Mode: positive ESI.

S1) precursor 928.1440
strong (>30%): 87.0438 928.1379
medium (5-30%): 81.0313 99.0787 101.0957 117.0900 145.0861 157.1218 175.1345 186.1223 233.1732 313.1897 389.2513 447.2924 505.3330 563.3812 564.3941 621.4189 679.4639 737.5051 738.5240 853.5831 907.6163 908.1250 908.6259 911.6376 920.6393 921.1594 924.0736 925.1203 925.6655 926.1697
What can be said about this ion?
Fragments with one fitting formula: 145.0861 C7H13O3+, 87.0438 C4H7O2+. No formula scored well. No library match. Observed at 578 s.

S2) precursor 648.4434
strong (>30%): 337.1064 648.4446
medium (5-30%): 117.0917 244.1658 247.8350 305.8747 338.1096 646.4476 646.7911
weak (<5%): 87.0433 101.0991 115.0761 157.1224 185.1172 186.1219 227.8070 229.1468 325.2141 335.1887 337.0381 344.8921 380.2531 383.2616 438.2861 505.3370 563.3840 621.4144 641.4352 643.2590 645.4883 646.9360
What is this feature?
Fragments with one fitting formula: 117.0917 C6H13O2+, 115.0761 C6H11O2+. No formula scored well. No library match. Observed at 580 s.

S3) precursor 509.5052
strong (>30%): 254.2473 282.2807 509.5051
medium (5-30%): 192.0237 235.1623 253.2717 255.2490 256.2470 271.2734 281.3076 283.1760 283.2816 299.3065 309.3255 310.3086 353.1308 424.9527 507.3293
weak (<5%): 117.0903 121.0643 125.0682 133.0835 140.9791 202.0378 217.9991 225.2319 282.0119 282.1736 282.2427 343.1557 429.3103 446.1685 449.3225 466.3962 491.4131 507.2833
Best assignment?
Tentative composition C32H65N2O2+. Observed at 582 s.

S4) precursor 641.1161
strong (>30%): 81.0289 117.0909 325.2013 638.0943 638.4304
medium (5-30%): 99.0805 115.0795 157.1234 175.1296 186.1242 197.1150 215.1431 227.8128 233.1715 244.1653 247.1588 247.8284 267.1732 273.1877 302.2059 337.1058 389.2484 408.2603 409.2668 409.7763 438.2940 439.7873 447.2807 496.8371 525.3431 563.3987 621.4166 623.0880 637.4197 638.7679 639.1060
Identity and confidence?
Tentative composition C30H25O16+. This scan alone may not settle the call. Much of the strong signal is not assigned to this ion. Observed at 582 s.

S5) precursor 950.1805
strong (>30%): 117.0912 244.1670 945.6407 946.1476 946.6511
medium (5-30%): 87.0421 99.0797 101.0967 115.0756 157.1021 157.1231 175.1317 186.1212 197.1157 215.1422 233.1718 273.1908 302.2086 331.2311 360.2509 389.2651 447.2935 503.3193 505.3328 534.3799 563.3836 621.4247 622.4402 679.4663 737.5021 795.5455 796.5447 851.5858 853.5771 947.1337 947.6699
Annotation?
Fragments with one fitting formula: 117.0912 C6H13O2+, 115.0756 C6H11O2+, 101.0967 C6H13O+. No formula scored well. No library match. Observed at 583 s.

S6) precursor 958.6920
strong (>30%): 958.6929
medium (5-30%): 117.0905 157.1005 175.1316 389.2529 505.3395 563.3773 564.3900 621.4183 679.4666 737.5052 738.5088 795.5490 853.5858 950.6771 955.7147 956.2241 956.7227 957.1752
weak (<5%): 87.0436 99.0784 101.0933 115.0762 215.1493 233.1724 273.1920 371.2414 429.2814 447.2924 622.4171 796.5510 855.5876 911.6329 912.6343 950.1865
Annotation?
Fragments with one fitting formula: 157.1005 C12H13+, 87.0436 C4H7O2+. No formula scored well. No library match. Observed at 585 s.

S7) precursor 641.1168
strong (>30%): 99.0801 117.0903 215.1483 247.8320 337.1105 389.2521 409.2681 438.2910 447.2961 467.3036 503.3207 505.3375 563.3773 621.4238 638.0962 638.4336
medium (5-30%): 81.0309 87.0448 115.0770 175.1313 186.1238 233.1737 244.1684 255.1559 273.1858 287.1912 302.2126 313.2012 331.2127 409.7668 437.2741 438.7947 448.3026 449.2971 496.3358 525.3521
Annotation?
Tentative composition C30H25O16+. This scan alone may not settle the call. Much of the strong signal is not assigned to this ion. Observed at 585 s.

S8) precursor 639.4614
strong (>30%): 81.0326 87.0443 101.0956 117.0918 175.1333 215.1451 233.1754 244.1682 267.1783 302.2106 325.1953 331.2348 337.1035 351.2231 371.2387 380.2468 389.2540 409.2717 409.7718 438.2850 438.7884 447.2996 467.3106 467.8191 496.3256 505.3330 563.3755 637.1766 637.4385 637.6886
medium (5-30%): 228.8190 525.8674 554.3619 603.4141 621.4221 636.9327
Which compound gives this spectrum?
Fragments with one fitting formula: 117.0918 C6H13O2+, 87.0443 C4H7O2+. No formula scored well. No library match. Observed at 585 s.

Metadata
Species: Homo sapiens
Mass spectrometer: maXis
Material: feces
Dataset: Danone fermentation study
